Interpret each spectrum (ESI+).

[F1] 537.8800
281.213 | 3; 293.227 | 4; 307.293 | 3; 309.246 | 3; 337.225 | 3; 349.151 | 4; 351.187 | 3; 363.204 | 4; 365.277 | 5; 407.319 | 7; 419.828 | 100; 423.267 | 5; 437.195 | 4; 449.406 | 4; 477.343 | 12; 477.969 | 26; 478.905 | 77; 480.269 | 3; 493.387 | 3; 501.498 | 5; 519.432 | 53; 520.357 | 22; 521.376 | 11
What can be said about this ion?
Reads as inorganic or metal-containing ion. A better scan would help confirm this. Confidence 0.78. Retention time: 8.8 min.

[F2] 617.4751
337.252 | 100 <C24H33O+>; 339.243 | 41; 557.385 | 7; 559.377 | 6; 599.464 | 19 <C36H64NaO5+>; 600.427 | 10
Identity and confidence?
Tentative composition C36H66NaO6+. A better scan would help confirm this. Confidence 0.84. Retention time: 8.8 min.

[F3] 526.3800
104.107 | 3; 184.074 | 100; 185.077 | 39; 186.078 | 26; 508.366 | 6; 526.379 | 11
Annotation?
The ion is C26H55NO7P+. The selected precursor is its M+2 isotope peak. Confidence 0.95. Retention time: 8.8 min.

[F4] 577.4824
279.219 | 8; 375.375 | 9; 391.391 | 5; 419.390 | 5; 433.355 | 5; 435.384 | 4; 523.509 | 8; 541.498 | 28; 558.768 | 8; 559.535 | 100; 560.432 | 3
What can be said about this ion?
The ion is C36H65O5+. A better scan would help confirm this. Much of the strong signal is not assigned to this ion. Retention time: 8.9 min.

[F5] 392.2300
95.085 | 85 <C7H11+>; 97.065 | 90 <C6H9O+>; 99.044 | 100 <C5H7O2+>; 101.060 | 31 <C5H9O2+>; 109.101 | 71 <C8H13+>; 111.082 | 44; 113.060 | 54 <C6H9O2+>; 115.076 | 83 <C6H11O2+>; 123.081 | 44 <C8H11O+>; 123.117 | 70 <C9H15+>; 127.076 | 30 <C7H11O2+>; 131.070 | 43 <C6H11O3+>; 133.115 | 22; 134.844 | 21; 137.133 | 45 <C10H17+>; 149.024 | 34 <C8H5O3+>; 157.086 | 27 <C8H13O3+>; 164.106 | 38; 216.195 | 27 <C12H26NO2+>; 265.217 | 33 <C17H29O2+>; 279.234 | 58; 293.246 | 28; 294.250 | 28; 307.261 | 38; 365.308 | 25; 374.272 | 37; 375.733 | 20
Annotation?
Tentative composition C18H34NO8+. A better scan would help confirm this. Confidence 0.66. Retention time: 8.9 min.

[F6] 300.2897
95.085 | 12 <C7H11+>; 97.101 | 4; 109.101 | 9 <C8H13+>; 123.117 | 5 <C9H15+>; 239.238 | 10 <C16H31O+>; 282.280 | 30 <C18H36NO+>; 283.264 | 100 <C18H35O2+>; 300.290 | 99 <precursor>
Which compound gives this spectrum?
Likely Palmitoylethanolamide, CCCCCCCCCCCCCCCC(=O)NCCO or a close isomer (C18H37NO2, [M+H]+). Likely class: Organonitrogen compounds. Confidence 0.74. Retention time: 8.9 min.
Ranked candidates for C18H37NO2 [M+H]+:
  Palmitoylethanolamide, CCCCCCCCCCCCCCCC(=O)NCCO (0.74)
  2-aminoethyl hexadecanoate, CCCCCCCCCCCCCCCC(=O)OCCN (0.04)
  none of these (0.22)

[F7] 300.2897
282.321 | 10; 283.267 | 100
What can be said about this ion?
The ion is C18H38NO2+. Retention time: 8.9 min.

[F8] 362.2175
90.026 | 8; 93.077 | 8; 95.085 | 18 <C7H11+>; 97.065 | 66 <C6H9O+>; 99.044 | 100 <C5H7O2+>; 101.060 | 36 <C5H9O2+>; 111.081 | 26 <C7H11O+>; 113.060 | 55 <C6H9O2+>; 115.075 | 29 <C6H11O2+>; 121.924 | 7; 123.080 | 31 <C8H11O+>; 131.070 | 22 <C6H11O3+>; 149.098 | 8; 157.086 | 20 <C8H13O3+>; 169.087 | 10 <C9H13O3+>; 175.111 | 8 <C12H15O+>; 193.936 | 8; 209.119 | 10; 211.154 | 8; 233.143 | 7; 312.142 | 8; 317.699 | 8; 319.836 | 12; 320.839 | 15
Best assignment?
Ion C17H32NO7+, likely [M+NH4]+ of C17H28O7; structure open. Confidence 0.77. Retention time: 8.9 min.

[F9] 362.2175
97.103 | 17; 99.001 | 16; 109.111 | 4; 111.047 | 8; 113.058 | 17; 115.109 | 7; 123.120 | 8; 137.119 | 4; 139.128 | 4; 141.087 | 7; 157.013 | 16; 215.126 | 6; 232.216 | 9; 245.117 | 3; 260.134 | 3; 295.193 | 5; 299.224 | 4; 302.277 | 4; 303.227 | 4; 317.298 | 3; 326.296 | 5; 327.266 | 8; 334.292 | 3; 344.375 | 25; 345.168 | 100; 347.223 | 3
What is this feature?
The ion is C17H32NO7+. A better scan would help confirm this. Retention time: 8.9 min.

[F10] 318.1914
95.086 | 8 <C7H11+>; 97.065 | 44 <C6H9O+>; 99.044 | 100 <C5H7O2+>; 101.060 | 11 <C5H9O2+>; 109.065 | 4 <C7H9O+>; 109.101 | 4 <C8H13+>; 111.044 | 7 <C6H7O2+>; 111.080 | 6 <C7H11O+>; 113.060 | 13 <C6H9O2+>; 115.075 | 37 <C6H11O2+>; 123.081 | 7 <C8H11O+>; 125.059 | 5 <C7H9O2+>; 137.097 | 4 <C9H13O+>; 141.091 | 9 <C8H13O2+>; 142.100 | 3; 143.071 | 4; 145.050 | 8 <C6H9O4+>; 157.086 | 36 <C8H13O3+>; 169.087 | 7 <C9H13O3+>; 229.181 | 3
What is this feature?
Ion C15H28NO6+, likely [M+NH4]+ of C15H24O6; structure open. Confidence 0.87. Retention time: 9.0 min.
Ranked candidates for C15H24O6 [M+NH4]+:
  CC=COC1C(C2COC(C)(C)O2)OC2OC(C)(C)OC21 (0.11)
  none of these (0.89)

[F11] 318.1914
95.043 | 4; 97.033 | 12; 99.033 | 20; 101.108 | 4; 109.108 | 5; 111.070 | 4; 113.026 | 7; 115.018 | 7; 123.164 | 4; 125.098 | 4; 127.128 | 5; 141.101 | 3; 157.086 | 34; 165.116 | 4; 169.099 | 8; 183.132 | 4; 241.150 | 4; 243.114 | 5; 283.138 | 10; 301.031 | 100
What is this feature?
The ion is C15H28NO6+. A better scan would help confirm this. Much of the strong signal is not assigned to this ion. Retention time: 9.0 min.

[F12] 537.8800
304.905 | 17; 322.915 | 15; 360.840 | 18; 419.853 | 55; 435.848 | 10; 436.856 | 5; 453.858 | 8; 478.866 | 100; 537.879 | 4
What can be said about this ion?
Reads as inorganic or metal-containing ion. Confidence 0.80. Retention time: 9.0 min.

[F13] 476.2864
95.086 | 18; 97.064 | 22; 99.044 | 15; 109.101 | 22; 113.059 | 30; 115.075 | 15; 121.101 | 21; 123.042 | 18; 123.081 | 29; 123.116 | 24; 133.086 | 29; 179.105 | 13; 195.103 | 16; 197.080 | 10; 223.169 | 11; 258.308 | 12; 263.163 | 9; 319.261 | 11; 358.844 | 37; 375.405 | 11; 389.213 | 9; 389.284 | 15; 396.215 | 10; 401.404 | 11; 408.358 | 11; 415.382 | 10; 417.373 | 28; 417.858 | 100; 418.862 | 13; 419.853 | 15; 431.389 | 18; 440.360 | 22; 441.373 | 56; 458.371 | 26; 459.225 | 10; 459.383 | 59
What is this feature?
Small ions: 123.116 C9H15+, 123.081 C8H11O+, 121.101 C9H13+, 109.101 C8H13+, 95.086 C7H11+. Retention time: 9.0 min.

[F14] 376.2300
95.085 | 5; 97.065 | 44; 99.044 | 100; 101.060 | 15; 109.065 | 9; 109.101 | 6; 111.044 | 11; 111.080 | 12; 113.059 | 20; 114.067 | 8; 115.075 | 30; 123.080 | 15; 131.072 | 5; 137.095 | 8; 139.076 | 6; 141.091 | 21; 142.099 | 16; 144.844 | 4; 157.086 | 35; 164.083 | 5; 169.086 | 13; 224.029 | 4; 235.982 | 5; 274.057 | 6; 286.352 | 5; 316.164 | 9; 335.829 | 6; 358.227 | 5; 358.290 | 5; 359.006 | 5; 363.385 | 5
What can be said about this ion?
Ranked ion formulas (unconfirmed): C16H35NNaO7+ (score 0.80, explains 83%). The first would be C16H35NO7 as [M+Na]+. Under C16H35NNaO7+: fragment formulas: 169.086 C9H13O3+, 157.086 C8H13O3+, 141.091 C8H13O2+, 139.076 C8H11O2+, 137.095 C7H14NaO+, 123.080 C8H11O+, 115.075 C6H11O2+, 113.059 C6H9O2+, 111.080 C7H11O+, 111.044 C6H7O2+, 109.101 C8H13+, 109.065 C7H9O+, 101.060 C5H9O2+, 99.044 C5H7O2+, 97.065 C6H9O+, 95.085 C7H11+. Retention time: 9.1 min.

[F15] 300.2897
95.085 | 10 <C7H11+>; 97.101 | 3; 109.101 | 11 <C8H13+>; 123.117 | 4; 239.237 | 9 <C16H31O+>; 282.279 | 25 <C18H36NO+>; 283.263 | 98 <C18H35O2+>; 300.289 | 100 <precursor>
Best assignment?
Likely Palmitoylethanolamide, CCCCCCCCCCCCCCCC(=O)NCCO or a close isomer (C18H37NO2, [M+H]+). Likely class: Organonitrogen compounds. Confidence 0.74. Retention time: 9.1 min.
Ranked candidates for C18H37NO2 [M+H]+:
  Palmitoylethanolamide, CCCCCCCCCCCCCCCC(=O)NCCO (0.74)
  2-aminoethyl hexadecanoate, CCCCCCCCCCCCCCCC(=O)OCCN (0.04)
  none of these (0.22)

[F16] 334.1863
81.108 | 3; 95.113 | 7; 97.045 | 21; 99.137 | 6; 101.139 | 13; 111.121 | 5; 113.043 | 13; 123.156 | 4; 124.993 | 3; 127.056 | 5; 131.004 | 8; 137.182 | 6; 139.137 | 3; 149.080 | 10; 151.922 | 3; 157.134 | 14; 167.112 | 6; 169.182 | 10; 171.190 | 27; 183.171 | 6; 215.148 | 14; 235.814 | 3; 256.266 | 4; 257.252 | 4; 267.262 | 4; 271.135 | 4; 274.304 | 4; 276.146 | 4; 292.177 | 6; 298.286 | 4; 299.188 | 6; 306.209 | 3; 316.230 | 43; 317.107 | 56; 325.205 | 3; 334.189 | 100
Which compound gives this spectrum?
Mass differences fit C2H2O to 292.177. Small ions: 157.134 C8H17N2O+. Retention time: 9.1 min.

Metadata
Species: Homo sapiens
Mass spectrometer: LTQ Velos ETD
Clinical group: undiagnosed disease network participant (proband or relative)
Method: LC-MS/MS lipidomics positive mode
Material: blood plasma
Title: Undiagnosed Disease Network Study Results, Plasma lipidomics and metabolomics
